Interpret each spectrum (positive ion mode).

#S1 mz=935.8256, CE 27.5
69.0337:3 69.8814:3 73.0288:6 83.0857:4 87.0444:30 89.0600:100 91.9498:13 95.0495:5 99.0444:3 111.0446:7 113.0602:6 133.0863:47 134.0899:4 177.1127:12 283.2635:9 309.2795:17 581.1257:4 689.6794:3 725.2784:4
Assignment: Fragments with one fitting formula: 89.0600 C4H9O2+, 87.0444 C4H7O2+, 73.0288 C3H5O2+. Possible markers: 89.0600 (polyethylene glycol unit). No formula scored well. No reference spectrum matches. It comes off at 164 s.

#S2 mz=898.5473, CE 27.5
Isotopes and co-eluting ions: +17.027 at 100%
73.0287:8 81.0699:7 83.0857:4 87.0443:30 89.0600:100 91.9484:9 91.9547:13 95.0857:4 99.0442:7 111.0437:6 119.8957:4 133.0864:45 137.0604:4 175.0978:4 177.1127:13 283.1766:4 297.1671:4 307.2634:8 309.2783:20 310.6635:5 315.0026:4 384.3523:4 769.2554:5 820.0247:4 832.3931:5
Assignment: Fragments with one fitting formula: 89.0600 C4H9O2+, 87.0443 C4H7O2+, 81.0699 C6H9+, 73.0287 C3H5O2+. Possible markers: 89.0600 (polyethylene glycol unit). No formula scored well. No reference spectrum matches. It comes off at 166 s.

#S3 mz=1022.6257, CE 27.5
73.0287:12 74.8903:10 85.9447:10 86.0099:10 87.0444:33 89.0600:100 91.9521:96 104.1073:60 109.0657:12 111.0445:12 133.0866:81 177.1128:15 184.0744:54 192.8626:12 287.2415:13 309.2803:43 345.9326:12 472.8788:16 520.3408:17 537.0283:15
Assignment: Fragments with one fitting formula: 104.1073 C5H14NO+, 89.0600 C4H9O2+, 87.0444 C4H7O2+, 73.0287 C3H5O2+. Possible markers: 104.1073 (choline), 89.0600 (polyethylene glycol unit). No formula scored well. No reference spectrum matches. It comes off at 164 s.

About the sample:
Organism: Mus musculus
Instrument: Thermo Q Exactive Orbitrap
Medium: high-fat diet
Treatment: dimethyl fumarate
Material: blood plasma
Sample: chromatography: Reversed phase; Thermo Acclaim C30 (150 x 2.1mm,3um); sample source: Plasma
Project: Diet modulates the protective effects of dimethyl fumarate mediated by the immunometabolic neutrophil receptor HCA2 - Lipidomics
